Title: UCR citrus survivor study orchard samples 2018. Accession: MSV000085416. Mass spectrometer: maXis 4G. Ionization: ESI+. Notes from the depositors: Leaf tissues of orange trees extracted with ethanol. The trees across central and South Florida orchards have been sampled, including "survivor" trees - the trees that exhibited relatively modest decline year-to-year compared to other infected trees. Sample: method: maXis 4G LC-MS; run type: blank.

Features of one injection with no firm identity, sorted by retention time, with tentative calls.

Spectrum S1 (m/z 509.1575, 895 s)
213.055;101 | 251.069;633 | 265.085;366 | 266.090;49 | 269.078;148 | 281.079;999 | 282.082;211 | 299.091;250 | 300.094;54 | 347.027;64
C29H26NaO7+; most likely C29H26O7 as [M+Na]+. No structure assigned. A better scan would help confirm this. (p = 0.82).
Assigned peaks: 213.055: C13H9O3+; 265.085: C17H13O3+; 269.078: C14H14NaO4+; 299.091: C17H15O5+

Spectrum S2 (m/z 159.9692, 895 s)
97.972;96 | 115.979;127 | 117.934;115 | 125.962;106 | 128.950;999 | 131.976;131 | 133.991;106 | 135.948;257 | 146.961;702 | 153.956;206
Reads as inorganic or metal-containing ion. (p = 0.80)

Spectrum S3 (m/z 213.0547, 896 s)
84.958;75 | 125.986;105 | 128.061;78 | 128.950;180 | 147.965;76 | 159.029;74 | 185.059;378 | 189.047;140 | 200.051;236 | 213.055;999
Best ion formula, uncertain: C13H9O3+. Possibly formed in the source.

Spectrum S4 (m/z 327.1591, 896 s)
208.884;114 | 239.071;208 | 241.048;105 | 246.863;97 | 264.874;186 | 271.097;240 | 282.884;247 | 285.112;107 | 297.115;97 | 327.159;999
C20H23O4+; most likely C20H22O4 as [M+H]+. No structure assigned.

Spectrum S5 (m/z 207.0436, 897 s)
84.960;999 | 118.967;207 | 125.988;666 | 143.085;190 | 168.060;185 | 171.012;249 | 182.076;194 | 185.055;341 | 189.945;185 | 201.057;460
No confident formula. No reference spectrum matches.

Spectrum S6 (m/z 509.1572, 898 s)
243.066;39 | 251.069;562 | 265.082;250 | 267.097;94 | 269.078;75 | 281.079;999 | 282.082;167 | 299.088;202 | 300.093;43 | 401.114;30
C29H26NaO7+; most likely C29H26O7 as [M+Na]+. No structure assigned. A better scan would help confirm this. (p = 0.86).
Assigned peaks: 265.082: C15H14NaO3+; 269.078: C14H14NaO4+; 299.088: C15H16NaO5+

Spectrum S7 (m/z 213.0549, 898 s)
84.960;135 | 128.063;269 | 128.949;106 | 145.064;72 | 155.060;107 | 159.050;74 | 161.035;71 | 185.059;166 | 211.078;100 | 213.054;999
Best ion formula, uncertain: C13H9O3+.

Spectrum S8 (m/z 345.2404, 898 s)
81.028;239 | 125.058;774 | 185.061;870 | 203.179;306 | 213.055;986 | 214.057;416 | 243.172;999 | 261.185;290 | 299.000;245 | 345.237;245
Best ion formula, uncertain: C20H34NaO3+. Much of the strong signal is not assigned to this ion.

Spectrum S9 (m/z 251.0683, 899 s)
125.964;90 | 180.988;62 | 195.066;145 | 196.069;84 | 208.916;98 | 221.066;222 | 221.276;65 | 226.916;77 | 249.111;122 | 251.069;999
Best ion formula, uncertain: C14H12NaO3+. This ion alone may not settle the call.

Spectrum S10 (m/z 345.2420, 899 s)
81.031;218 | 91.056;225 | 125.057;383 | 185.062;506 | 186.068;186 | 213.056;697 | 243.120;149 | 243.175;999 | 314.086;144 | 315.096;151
Best ion formula, uncertain: C22H33O3+. Much of the strong signal is not assigned to this ion.

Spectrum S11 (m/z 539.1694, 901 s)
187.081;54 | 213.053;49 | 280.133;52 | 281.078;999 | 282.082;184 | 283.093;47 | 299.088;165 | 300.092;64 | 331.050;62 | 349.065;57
Best ion formula, uncertain: C30H28NaO8+. (p = 0.84).
Assigned peaks: 213.053: C11H10NaO3+; 281.078: C15H14NaO4+; 283.093: C15H16NaO4+; 299.088: C15H16NaO5+

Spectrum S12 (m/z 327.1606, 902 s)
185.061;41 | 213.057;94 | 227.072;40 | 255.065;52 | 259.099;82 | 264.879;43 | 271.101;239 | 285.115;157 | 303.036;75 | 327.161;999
Best ion formula, uncertain: C20H23O4+. A better scan would help confirm this.
